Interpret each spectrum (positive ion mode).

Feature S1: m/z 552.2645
87.0447 [420] <C4H7O2+>; 95.0859 [43] <C7H11+>; 105.0553 [74] <C4H9O3+>; 107.0859 [42] <C8H11+>; 155.0703 [999] <C8H11O3+>; 173.0811 [235] <C8H13O4+>; 191.0915 [112] <C8H15O5+>; 241.1070 [82] <C12H17O5+>; 259.1167 [238]; 277.1281 [105] <C12H21O7+>; 345.1547 [127] <C16H25O8+>; 363.1660 [79] <C16H27O9+>
[M+NH4]+ of C24H38O13, probably CC(O)CC(=O)OC(C)CC(=O)OC(C)CC(=O)OC(C)CC(=O)OC(C)CC(=O)OC(C)CC(=O)O. Estimated probability 0.74. RT = 479 s.
Possible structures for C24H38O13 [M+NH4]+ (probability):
- CC(O)CC(=O)OC(C)CC(=O)OC(C)CC(=O)OC(C)CC(=O)OC(C)CC(=O)OC(C)CC(=O)O: 0.74
- other: 0.26

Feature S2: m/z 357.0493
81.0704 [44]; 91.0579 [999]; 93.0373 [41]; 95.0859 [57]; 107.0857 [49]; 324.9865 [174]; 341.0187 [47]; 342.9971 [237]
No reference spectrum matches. Candidate ion formulas, none certain: C12H13N4O7S+, score 0.17; C15H18ClN2O2S2+, score 0.14. By mass alone: 95.0859 C7H11+. RT = 501 s

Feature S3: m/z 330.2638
81.0705 [62] <C6H9+>; 85.0290 [241] <C4H5O2+>; 85.0653 [49] <C5H9O+>; 95.0497 [638] <C6H7O+>; 95.0859 [83] <C7H11+>; 107.0859 [58] <C8H11+>; 109.1014 [67] <C8H13+>; 119.0859 [56] <C9H11+>; 121.1014 [98] <C9H13+>; 127.0755 [999] <C7H11O2+>; 133.1013 [46] <C10H13+>; 145.1012 [63] <C11H13+>; 161.1326 [52] <C12H17+>; 185.1326 [70]; 203.1431 [95]; 221.1534 [280]; 253.1803 [90] <C15H25O3+>; 330.2680 [125] <C18H36NO4+ precursor>
Likely formula C18H32O4 ([M+NH4]+, ion C18H36NO4+). Estimated probability 0.88. RT = 520 s

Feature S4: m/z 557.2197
81.0704 [42] <C6H9+>; 86.0968 [31]; 91.0547 [36] <C7H7+>; 105.0701 [30] <C8H9+>; 109.0650 [35] <C7H9O+>; 121.1015 [32] <C9H13+>; 154.1227 [74]; 157.1010 [33] <C12H13+>; 192.1381 [38]; 195.0629 [265] <C8H12NaO4+>; 213.0732 [134] <C8H14NaO5+>; 281.0995 [381] <C12H18NaO6+>; 299.1112 [188] <C12H20NaO7+>; 367.1371 [257] <C16H24NaO8+>; 385.1476 [128] <C16H26NaO9+>; 453.1727 [112] <C20H30NaO10+>; 471.1821 [88]; 557.2186 [999] <C24H38NaO13+ precursor>
[M+Na]+ of C24H38O13, probably CC(O)CC(=O)OC(C)CC(=O)OC(C)CC(=O)OC(C)CC(=O)OC(C)CC(=O)OC(C)CC(=O)O. Likely class: Carboxylic acids and derivatives. Estimated probability 0.77. RT = 480 s.
Possible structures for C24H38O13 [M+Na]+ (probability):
- CC(O)CC(=O)OC(C)CC(=O)OC(C)CC(=O)OC(C)CC(=O)OC(C)CC(=O)OC(C)CC(=O)O: 0.77
- other: 0.23

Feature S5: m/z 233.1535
119.0494 [635] <C8H7O+>; 131.0857 [233] <C10H11+>; 133.1012 [199] <C10H13+>; 145.1013 [393] <C11H13+>; 149.0597 [602] <C9H9O2+>; 159.0805 [193] <C11H11O+>; 159.1169 [298] <C12H15+>; 173.0961 [357] <C12H13O+>; 173.1325 [361] <C13H17+>; 175.1120 [226] <C12H15O+>; 187.1115 [236] <C13H15O+>; 187.1482 [249] <C14H19+>; 191.1431 [218] <C13H19O+>; 192.1382 [886]; 205.1222 [410] <C13H17O2+>; 215.1068 [321]; 215.1429 [301] <C15H19O+>; 233.1532 [999] <C15H21O2+ precursor>
Ion formula C15H21O2+; adduct and structure open. Estimated probability 1.00. RT = 484 s

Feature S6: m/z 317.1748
81.0705 [335] <C6H9+>; 93.0703 [360] <C7H9+>; 95.0861 [357] <C7H11+>; 105.0703 [368] <C8H9+>; 107.0860 [379] <C8H11+>; 109.1016 [323] <C8H13+>; 119.0858 [415] <C9H11+>; 133.1012 [410] <C10H13+>; 145.1012 [460] <C11H13+>; 157.1011 [365] <C12H13+>; 159.1169 [325] <C12H15+>; 161.0959 [370] <C11H13O+>; 171.1169 [315] <C13H15+>; 197.1325 [308] <C15H17+>; 271.1695 [392] <C18H23O2+>; 299.1648 [441] <C19H23O3+>; 299.2007 [584]; 317.1742 [999] <C19H25O4+ precursor>
Ion formula C19H25O4+; adduct and structure open. Estimated probability 1.00. RT = 488 s

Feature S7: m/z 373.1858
83.0498 [110] <C5H7O+>; 101.0601 [114] <C5H9O2+>; 111.0444 [246] <C6H7O2+>; 127.0758 [50] <C7H11O2+>; 129.0548 [149] <C6H9O3+>; 147.0650 [42] <C6H11O4+>; 155.0703 [527] <C8H11O3+>; 173.0810 [999] <C8H13O4+>; 227.1260 [52]; 245.1378 [46]; 355.1917 [50]
Likely formula C18H28O8 ([M+H]+, ion C18H29O8+). Estimated probability 0.85. RT = 514 s.
Possible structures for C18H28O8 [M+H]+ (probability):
- O=C1CCCCC(=O)OCCOC(=O)CCCCC(=O)OCCCCO1 (in silico): 0.12
- O=C1CCCCC(=O)OCCCCOC(=O)CCC(=O)OCCCCO1 (in silico): 0.03
- other: 0.85

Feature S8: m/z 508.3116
83.0498 [65] <C5H7O+>; 101.0602 [222] <C5H9O2+>; 111.0444 [470] <C6H7O2+>; 129.0548 [626] <C6H9O3+>; 147.0652 [490] <C6H11O4+>; 183.1016 [178] <C10H15O3+>; 201.1122 [999] <C10H17O4+ (piece *C(=O)CCCCC(=O)OCCCCO)>; 329.1594 [115]; 401.2186 [83]
[M+NH4]+ of C24H42O10, probably O=C(CCCCC(=O)OCCCCOC(=O)CCCCC(=O)OCCCCO)OCCCCO. Estimated probability 0.77. RT = 481 s.
Possible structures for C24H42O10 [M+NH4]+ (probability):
- O=C(CCCCC(=O)OCCCCOC(=O)CCCCC(=O)OCCCCO)OCCCCO: 0.77
- other: 0.23

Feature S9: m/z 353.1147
95.0860 [46] <C7H11+>; 103.0757 [999] <C5H11O2+>; 251.0468 [208] <C12H12O4P+>
Best ion formula, uncertain: C17H22O6P+. Estimated probability 0.74. RT = 540 s.
Possible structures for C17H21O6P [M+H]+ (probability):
- COCCOCCOP(=O)(Oc1ccccc1)Oc1ccccc1 (in silico): 0.18
- other: 0.82

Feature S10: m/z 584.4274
107.0859 [40] <C8H11+>; 109.1016 [48] <C8H13+>; 153.1388 [65] <C9H17N2+>; 154.1227 [999] <C9H16NO+>; 168.1388 [64] <C10H18NO+>; 170.1179 [50] <C9H16NO2+>; 171.1492 [806] <C9H19N2O+>; 182.1539 [89] <C11H20NO+>; 196.1702 [55] <C12H22NO+>; 210.1853 [189] <C13H24NO+>; 227.2117 [50] <C13H27N2O+>; 305.2227 [57] <C18H29N2O2+>; 323.2340 [100] <C18H31N2O3+>; 341.2435 [256] <C18H33N2O4+>; 361.2863 [67] <C22H37N2O2+>; 369.2752 [51] <C20H37N2O4+>; 379.2945 [148]; 397.3065 [219] <C22H41N2O4+>
Best ion formula, uncertain: C31H58N3O7+. Estimated probability 0.62. RT = 507 s

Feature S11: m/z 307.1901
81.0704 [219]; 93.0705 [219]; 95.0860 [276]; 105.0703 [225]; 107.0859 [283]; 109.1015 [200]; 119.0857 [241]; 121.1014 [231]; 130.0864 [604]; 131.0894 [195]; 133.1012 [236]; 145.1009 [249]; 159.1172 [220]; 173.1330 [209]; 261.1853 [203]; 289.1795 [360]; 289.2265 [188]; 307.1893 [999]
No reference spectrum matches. Formula: undetermined. Neutral losses: H2O to 289.1795, CH2O2 to 261.1853. By mass alone: 173.1330 C13H17+, 159.1172 C12H15+, 133.1012 C10H13+, 130.0864 C6H12NO2+, 121.1014 C9H13+, 119.0857 C9H11+, 109.1015 C8H13+, 107.0859 C8H11+, 105.0703 C8H9+, 95.0860 C7H11+, 93.0705 C7H9+, 81.0704 C6H9+. RT = 507 s

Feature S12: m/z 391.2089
95.0860 [13] <C7H11+>; 105.0703 [13] <C8H9+>; 107.0859 [14] <C8H11+>; 109.1017 [13] <C8H13+>; 111.0446 [24] <C6H7O2+>; 119.0856 [13] <C9H11+>; 133.1015 [15] <C10H13+>; 145.1013 [13] <C11H13+>; 147.0805 [14] <C10H11O+>; 149.0234 [164] <C8H5O3+>; 155.0701 [37] <C8H11O3+>; 156.0739 [30]; 167.0339 [13] <C8H7O4+>; 173.0809 [92] <C8H13O4+>; 174.0841 [61]; 355.1905 [13]; 374.1891 [119]; 391.2091 [999] <C20H32NaO6+ precursor>
Best ion formula, uncertain: C20H32NaO6+. Estimated probability 0.60. RT = 521 s

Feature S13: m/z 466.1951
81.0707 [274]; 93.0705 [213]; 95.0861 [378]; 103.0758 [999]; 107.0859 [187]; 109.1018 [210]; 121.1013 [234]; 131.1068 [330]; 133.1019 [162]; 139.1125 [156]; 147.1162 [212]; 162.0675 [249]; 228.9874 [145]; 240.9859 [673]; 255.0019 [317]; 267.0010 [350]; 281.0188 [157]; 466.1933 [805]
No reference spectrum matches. Formula: undetermined. By mass alone: 139.1125 C9H15O+, 133.1019 C10H13+, 131.1068 C7H15O2+, 121.1013 C9H13+, 109.1018 C8H13+, 107.0859 C8H11+, 103.0758 C5H11O2+, 95.0861 C7H11+, 93.0705 C7H9+. RT = 511 s

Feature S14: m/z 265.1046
93.0705 [112] <C7H9+>; 95.0859 [130] <C7H11+>; 105.0705 [128] <C8H9+>; 107.0858 [142] <C8H11+>; 109.0649 [123] <C7H9O+>; 119.0857 [120] <C9H11+>; 121.1013 [145] <C9H13+>; 133.1014 [118] <C10H13+>; 145.1013 [160] <C11H13+>; 159.1169 [154]; 173.1327 [142]; 201.1270 [113]; 205.1225 [129]; 205.1587 [214]; 219.1377 [160]; 247.1324 [186]; 247.1697 [203]; 265.1040 [999] <C12H18NaO5+ precursor>
Best ion formula, uncertain: C12H18NaO5+. Estimated probability 0.55. RT = 486 s

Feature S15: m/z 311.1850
103.0758 [68] <C5H11O2+>; 111.0444 [50] <C6H7O2+>; 153.0547 [94] <C8H9O3+>; 181.0495 [42] <C9H9O4+>; 191.1067 [51] <C12H15O2+>; 209.1172 [999] <C12H17O3+>; 237.1121 [757] <C13H17O4+>; 255.1226 [129] <C13H19O5+>; 293.1757 [54] <C17H25O4+>
Likely formula C17H26O5 ([M+H]+, ion C17H27O5+). Estimated probability 0.83. RT = 544 s

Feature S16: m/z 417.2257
81.0705 [72] <C6H9+>; 93.0705 [60] <C7H9+>; 95.0496 [53] <C6H7O+>; 95.0861 [95] <C7H11+>; 107.0860 [64] <C8H11+>; 109.1016 [68] <C8H13+>; 119.0859 [54] <C9H11+>; 121.1013 [61] <C9H13+>; 131.0860 [71] <C10H11+>; 133.1012 [57] <C10H13+>; 145.1009 [96] <C11H13+>; 173.0964 [57] <C12H13O+>; 177.0895 [66]; 357.2064 [92] <C22H29O4+>; 399.2173 [64] <C24H31O5+>; 400.9869 [65]; 402.9640 [259]; 417.2299 [999] <C24H33O6+ precursor>
Best ion formula, uncertain: C24H33O6+. Estimated probability 0.77. RT = 495 s

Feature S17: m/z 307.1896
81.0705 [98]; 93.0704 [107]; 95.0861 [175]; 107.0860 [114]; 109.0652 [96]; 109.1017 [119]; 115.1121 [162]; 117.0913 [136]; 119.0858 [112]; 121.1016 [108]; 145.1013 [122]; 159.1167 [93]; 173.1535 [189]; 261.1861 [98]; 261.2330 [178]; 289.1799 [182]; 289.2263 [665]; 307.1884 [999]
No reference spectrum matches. Formula: undetermined. Neutral losses: H2O to 289.1799. By mass alone: 159.1167 C12H15+, 145.1013 C11H13+, 121.1016 C9H13+, 119.0858 C9H11+, 117.0913 C6H13O2+, 115.1121 C7H15O+, 109.1017 C8H13+, 109.0652 C7H9O+, 107.0860 C8H11+, 95.0861 C7H11+, 93.0704 C7H9+, 81.0705 C6H9+. RT = 534 s

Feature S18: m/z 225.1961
81.0705 [33] <C6H9+>; 83.0861 [64] <C6H11+ (piece *C1CCCCC1)>; 95.0861 [53] <C7H11+>; 100.1125 [411] <C6H14N+ (piece *NC1CCCCC1)>; 105.0704 [31] <C8H9+>; 107.0860 [38] <C8H11+>; 109.0652 [33] <C7H9O+>; 109.1015 [44] <C8H13+>; 119.0858 [31] <C9H11+>; 121.1011 [36] <C9H13+>; 143.1179 [93] <C7H15N2O+ (piece *NC(=O)NC1CCCCC1)>; 147.1169 [34] <C11H15+>; 149.0597 [48]; 149.0962 [32]; 179.1431 [30] <C12H19O+>; 207.0805 [30]; 207.1380 [50]; 225.1961 [999] <C13H25N2O+ precursor>
[M+H]+ of C13H24N2O, probably Dicyclohexylurea, O=C(NC1CCCCC1)NC1CCCCC1. Estimated probability 0.77. RT = 503 s.
Possible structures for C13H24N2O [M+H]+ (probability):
- Dicyclohexylurea, O=C(NC1CCCCC1)NC1CCCCC1: 0.77
- C=CCCCCNC(=O)NCCCCC=C (in silico): 0.04
- other: 0.19

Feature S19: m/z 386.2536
87.0446 [411] <C4H7O2+>; 121.0650 [382] <C8H9O+>; 163.0753 [131] <C10H11O2+>; 177.1274 [583] <C12H17O+ (piece *Cc1cc(C)c(O)c(C(C)(C)C)c1)>; 207.1016 [999] <C12H15O3+>; 263.1641 [196]; 313.1644 [136] <C16H25O6+ (piece *c1cc(CCC(=O)OCCOCCOCCO)cc(C)c1O)>
[M+NH4]+ of C20H32O6, probably Cc1cc(CCC(=O)OCCOCCOCCO)cc(C(C)(C)C)c1O. Estimated probability 0.80. RT = 522 s.
Possible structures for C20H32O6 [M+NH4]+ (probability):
- Cc1cc(CCC(=O)OCCOCCOCCO)cc(C(C)(C)C)c1O: 0.80
- other: 0.20

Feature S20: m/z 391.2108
81.0705 [83] <C6H9+>; 93.0703 [113] <C7H9+>; 95.0861 [99] <C7H11+>; 107.0858 [102] <C8H11+>; 119.0857 [126] <C9H11+>; 121.0653 [86] <C8H9O+>; 123.0807 [220] <C8H11O+>; 145.1013 [90] <C11H13+>; 149.0234 [999] <C8H5O3+>; 157.1013 [76] <C12H13+>; 159.1172 [93] <C12H15+>; 164.1070 [274]; 165.1109 [186]; 167.0342 [90] <C8H7O4+>; 327.1963 [78] <C21H27O3+>; 331.1916 [110] <C20H27O4+>; 373.2001 [120]; 391.2132 [392] <C22H31O6+ precursor>
Likely formula C22H30O6 ([M+H]+, ion C22H31O6+). Estimated probability 0.75. RT = 473 s

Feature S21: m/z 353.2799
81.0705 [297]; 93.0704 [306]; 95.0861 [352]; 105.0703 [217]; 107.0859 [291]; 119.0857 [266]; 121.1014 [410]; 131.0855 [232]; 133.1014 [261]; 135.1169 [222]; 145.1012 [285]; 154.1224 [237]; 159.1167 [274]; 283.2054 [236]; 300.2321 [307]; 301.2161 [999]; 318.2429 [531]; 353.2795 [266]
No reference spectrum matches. Candidate ion formulas, none certain: C20H37N2O3+, score 0.58. The first would be C20H36N2O3 as [M+H]+. Under C20H37N2O3+: fragments: 318.2429 C20H32NO2+, 300.2321 C20H30NO+, 159.1167 C12H15+, 154.1224 C9H16NO+, 145.1012 C11H13+, 135.1169 C10H15+, 133.1014 C10H13+, 131.0855 C10H11+, 121.1014 C9H13+, 119.0857 C9H11+, 107.0859 C8H11+, 105.0703 C8H9+, 95.0861 C7H11+, 93.0704 C7H9+, 81.0705 C6H9+. Neutral losses: H2O + NH3 to 318.2429. RT = 486 s

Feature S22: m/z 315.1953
95.0859 [191] <C7H11+>; 105.0704 [205] <C8H9+>; 107.0862 [208] <C8H11+>; 119.0860 [211] <C9H11+>; 132.0445 [999]; 133.1010 [241] <C10H13+>; 145.1012 [188] <C11H13+>; 158.1540 [469]; 159.1170 [177] <C12H15+>; 171.1169 [184] <C13H15+>; 213.1271 [176] <C15H17O+>; 251.0826 [197]; 269.1549 [202] <C18H21O2+>; 269.1893 [214]; 283.1075 [188]; 297.1492 [205]; 297.1853 [317] <C20H25O2+>; 315.1960 [695] <C20H27O3+ precursor>
Ion formula C20H27O3+; adduct and structure open. Estimated probability 1.00. RT = 486 s

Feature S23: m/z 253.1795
81.0704 [113] <C6H9+>; 85.0654 [125] <C5H9O+>; 93.0704 [107] <C7H9+>; 95.0497 [904] <C6H7O+>; 95.0860 [123] <C7H11+>; 98.9846 [541]; 105.0339 [144] <C7H5O+>; 105.0702 [99] <C8H9+>; 107.0860 [107] <C8H11+>; 109.1016 [99] <C8H13+>; 119.0857 [118] <C9H11+>; 121.1014 [200] <C9H13+>; 127.0755 [999] <C7H11O2+>; 133.1012 [103] <C10H13+>; 159.1168 [110] <C12H15+>; 163.0753 [111]; 217.1587 [91] <C15H21O+>; 235.1693 [172] <C15H23O2+>
Likely formula C15H24O3 ([M+H]+, ion C15H25O3+). Estimated probability 0.88. RT = 543 s

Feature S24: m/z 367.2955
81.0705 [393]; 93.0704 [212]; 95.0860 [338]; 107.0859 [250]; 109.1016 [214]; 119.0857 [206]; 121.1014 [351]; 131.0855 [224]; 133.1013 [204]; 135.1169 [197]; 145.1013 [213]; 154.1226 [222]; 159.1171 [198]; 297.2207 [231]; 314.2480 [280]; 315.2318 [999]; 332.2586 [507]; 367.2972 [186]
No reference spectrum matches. Candidate ion formulas, none certain: C21H39N2O3+, score 0.91. The first would be C21H38N2O3 as [M+H]+. Under C21H39N2O3+: fragment formulas: 332.2586 C21H34NO2+, 314.2480 C21H32NO+, 159.1171 C12H15+, 154.1226 C9H16NO+, 145.1013 C11H13+, 135.1169 C10H15+, 133.1013 C10H13+, 131.0855 C10H11+, 121.1014 C9H13+, 119.0857 C9H11+, 109.1016 C8H13+, 107.0859 C8H11+, 95.0860 C7H11+, 93.0704 C7H9+, 81.0705 C6H9+. Neutral losses: H2O + NH3 to 332.2586. RT = 525 s

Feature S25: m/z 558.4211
99.0810 [43] <C6H11O+>; 115.0756 [167] <C6H11O2+>; 117.0913 [999] <C6H13O2+>; 175.1330 [425] <C9H19O3+>; 233.1748 [177] <C12H25O4+>; 291.2176 [46] <C15H31O5+>
[M+NH4]+ of C27H56O10; best candidate, uncertain: PPG (9), CC(O)COC(C)COC(C)COC(C)COC(C)COC(C)COC(C)COC(C)COC(C)CO. Estimated probability 0.66. RT = 510 s.
Possible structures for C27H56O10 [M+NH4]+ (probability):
- PPG (9), CC(O)COC(C)COC(C)COC(C)COC(C)COC(C)COC(C)COC(C)COC(C)CO: 0.66
- other: 0.34

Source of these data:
Source given for the study: environmental samples
Acquired on: Q Exactive
Preparation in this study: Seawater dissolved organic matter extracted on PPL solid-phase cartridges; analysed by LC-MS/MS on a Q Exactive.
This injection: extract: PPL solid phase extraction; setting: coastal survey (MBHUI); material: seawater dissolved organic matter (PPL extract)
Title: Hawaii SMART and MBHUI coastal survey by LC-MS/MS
Tags: DOM, Hawaii, Non-targeted LC-MS/MS
